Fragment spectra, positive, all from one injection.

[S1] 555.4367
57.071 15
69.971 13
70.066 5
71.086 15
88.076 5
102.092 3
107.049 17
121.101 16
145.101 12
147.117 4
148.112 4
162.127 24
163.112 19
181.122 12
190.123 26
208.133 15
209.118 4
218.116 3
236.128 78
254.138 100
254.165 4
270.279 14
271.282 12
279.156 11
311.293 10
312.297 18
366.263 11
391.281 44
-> Formula candidates: C31H59N2O6+, score 0.65. Assuming C31H59N2O6+: peaks explained: 391.281 C19H39N2O6+, 279.156 C11H23N2O6+, 270.279 C17H36NO+, 254.138 C13H20NO4+, 236.128 C13H18NO3+, 208.133 C12H18NO2+, 190.123 C12H16NO+, 181.122 C11H17O2+, 163.112 C11H15O+, 162.127 C11H16N+, 147.117 C11H15+, 145.101 C11H13+, 121.101 C9H13+, 107.049 C7H7O+, 88.076 C4H10NO+, 71.086 C5H11+, 70.066 C4H8N+, 57.071 C4H9+. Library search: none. RT 549 s.

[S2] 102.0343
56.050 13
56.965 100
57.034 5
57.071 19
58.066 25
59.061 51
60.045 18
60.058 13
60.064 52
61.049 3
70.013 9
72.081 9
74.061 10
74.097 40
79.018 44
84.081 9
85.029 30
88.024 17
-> No formula scored well. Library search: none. RT 548 s.

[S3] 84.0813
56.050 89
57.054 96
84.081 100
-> C5H10N+; most likely C5H9N as [M+H]+. No structure assigned. RT 548 s.

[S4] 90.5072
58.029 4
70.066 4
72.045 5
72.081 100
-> No formula scored well. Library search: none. RT 554 s.

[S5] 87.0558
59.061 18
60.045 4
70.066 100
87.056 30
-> Ion formula probably C3H7N2O+. This spectrum alone may not be enough to confirm it. RT 542 s.

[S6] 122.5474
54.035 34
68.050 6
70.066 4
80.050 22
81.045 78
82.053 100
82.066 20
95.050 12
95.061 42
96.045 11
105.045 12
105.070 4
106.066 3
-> No formula scored well. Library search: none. RT 558 s.

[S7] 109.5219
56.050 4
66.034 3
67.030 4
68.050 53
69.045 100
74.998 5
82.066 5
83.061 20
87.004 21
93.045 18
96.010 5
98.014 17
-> No formula scored well. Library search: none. RT 555 s.

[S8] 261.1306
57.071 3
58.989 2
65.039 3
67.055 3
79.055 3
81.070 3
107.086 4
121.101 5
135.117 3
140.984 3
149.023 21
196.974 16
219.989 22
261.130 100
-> Fragments with one fitting formula: 135.117 C10H15+, 121.101 C9H13+, 107.086 C8H11+, 81.070 C6H9+, 79.055 C6H7+, 67.055 C5H7+, 65.039 C5H5+, 57.071 C4H9+. No formula scored well. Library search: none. RT 552 s.

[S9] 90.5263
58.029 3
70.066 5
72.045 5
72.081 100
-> No formula scored well. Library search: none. RT 555 s.

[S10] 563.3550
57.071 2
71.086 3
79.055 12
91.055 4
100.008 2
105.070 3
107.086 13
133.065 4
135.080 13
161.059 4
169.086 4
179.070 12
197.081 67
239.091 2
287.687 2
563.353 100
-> Fragments with one fitting formula: 107.086 C8H11+, 105.070 C8H9+, 91.055 C7H7+, 79.055 C6H7+, 71.086 C5H11+. Formula candidates: C30H52NaO8+, score 0.31; C27H51N2O10+, score 0.16. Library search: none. RT 545 s.

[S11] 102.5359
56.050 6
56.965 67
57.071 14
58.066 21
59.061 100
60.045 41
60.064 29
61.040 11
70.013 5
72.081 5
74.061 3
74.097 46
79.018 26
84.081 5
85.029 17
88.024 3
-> No formula scored well. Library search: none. RT 544 s.

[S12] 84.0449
56.050 35 C3H6N+ loss of CO
57.047 4
57.054 28
67.055 2
84.045 100 C4H6NO+ precursor
-> C4H6NO+; most likely C4H5NO as [M+H]+. No structure assigned. This scan alone may not settle the call. Confidence 0.72. RT 545 s.

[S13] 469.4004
55.055 4 C4H7+
57.071 37 C4H9+
62.056 3
69.070 4
71.086 45 C5H11+
81.071 5 C6H9+
93.070 6 C7H9+
94.065 4
95.086 16 C7H11+
109.101 21 C8H13+
119.085 14 C9H11+
121.101 5 C9H13+
134.097 6 C9H12N+
136.112 84 C9H14N+
137.096 7 C9H13O+
150.079 4
150.091 24 C9H12NO+
155.106 25 C9H15O2+
164.107 18 C10H14NO+
168.102 25 C9H14NO2+
182.117 29 C10H16NO2+
192.101 4
200.129 4 C10H18NO3+
210.112 100 C11H16NO3+
228.123 99 C11H18NO4+
279.921 4
428.278 4
458.789 4
-> Ion formula probably C27H53N2O4+. This ion alone may not settle the call. Confidence 0.72. RT 550 s.

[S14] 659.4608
57.071 20 C4H9+
71.086 4 C5H11+
139.123 25 C8H15N2+
177.138 8 C11H17N2+
205.134 3 C12H17N2O+
223.144 34 C12H19N2O2+
241.155 2 C12H21N2O3+
251.137 2 C11H20N2NaO3+
252.121 2 C11H19NNaO4+
262.786 2
269.149 30 C13H21N2O4+
275.069 2
299.244 2
333.142 14 C15H22N2NaO5+
334.125 3 C15H21NNaO6+
335.269 8
353.205 4 C16H30N2NaO5+
357.251 3 C20H34N2NaO2+
375.186 2
381.274 10
443.323 4
465.333 3
506.722 2
552.242 2
577.457 10
579.330 2
599.440 31 C34H60N2NaO5+ loss of C2H4O2
659.460 100 C36H64N2NaO7+ precursor
-> Ion formula probably C36H64N2NaO7+. Confidence 0.59. RT 551 s.

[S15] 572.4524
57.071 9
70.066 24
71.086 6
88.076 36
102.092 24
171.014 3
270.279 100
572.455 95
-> Formula candidates: C32H62NO7+, score 0.89. Assuming C32H62NO7+: fragment formulas: 270.279 C17H36NO+, 102.092 C5H12NO+, 88.076 C4H10NO+, 71.086 C5H11+, 70.066 C4H8N+, 57.071 C4H9+. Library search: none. RT 558 s.

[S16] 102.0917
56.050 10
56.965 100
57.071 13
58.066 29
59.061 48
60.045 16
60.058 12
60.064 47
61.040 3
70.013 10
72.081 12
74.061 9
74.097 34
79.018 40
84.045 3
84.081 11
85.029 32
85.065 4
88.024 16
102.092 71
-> Composition C5H12NO+; not identified further. This scan alone may not settle the call. RT 545 s.

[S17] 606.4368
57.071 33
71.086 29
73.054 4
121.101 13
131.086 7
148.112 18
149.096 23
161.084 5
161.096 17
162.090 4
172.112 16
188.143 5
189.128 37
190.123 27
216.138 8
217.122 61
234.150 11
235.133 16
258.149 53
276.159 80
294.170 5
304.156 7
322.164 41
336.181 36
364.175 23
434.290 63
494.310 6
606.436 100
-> Formula candidates: C35H60NO7+, score 0.83. Assuming C35H60NO7+: fragments: 494.310 C27H44NO7+, 434.290 C25H40NO5+, 364.175 C19H26NO6+, 336.181 C18H26NO5+, 322.164 C17H24NO5+, 304.156 C17H22NO4+, 294.170 C16H24NO4+, 276.159 C16H22NO3+, 258.149 C16H20NO2+, 235.133 C14H19O3+, 234.150 C14H20NO2+, 217.122 C14H17O2+, 216.138 C14H18NO+, 190.123 C12H16NO+, 189.128 C13H17O+, 172.112 C12H14N+, 161.096 C11H13O+, 149.096 C10H13O+, 131.086 C10H11+, 121.101 C9H13+, 71.086 C5H11+, 57.071 C4H9+. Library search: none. RT 558 s.

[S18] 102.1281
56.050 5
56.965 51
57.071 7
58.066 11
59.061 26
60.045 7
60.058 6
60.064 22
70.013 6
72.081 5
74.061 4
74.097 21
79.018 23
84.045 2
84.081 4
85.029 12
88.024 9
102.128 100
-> Ion formula probably C6H16N+. RT 544 s.

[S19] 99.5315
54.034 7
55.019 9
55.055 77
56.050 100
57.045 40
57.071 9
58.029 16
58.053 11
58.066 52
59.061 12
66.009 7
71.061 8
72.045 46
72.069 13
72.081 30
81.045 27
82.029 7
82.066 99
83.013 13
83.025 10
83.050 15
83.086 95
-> No formula scored well. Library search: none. RT 542 s.

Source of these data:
Instrument: Q Exactive Plus
Sample metadata: material: backyard soil; extract: methanol/dichloromethane/ethyl acetate/acetonitrile 1:1:1:1; setting: city: Binger; state: OK; method: C18 reverse phase, positive mode, Q Exactive Plus
Title: Universtiy of Oklahoma USA soils 2019
Tags: soil, citizen science
MassIVE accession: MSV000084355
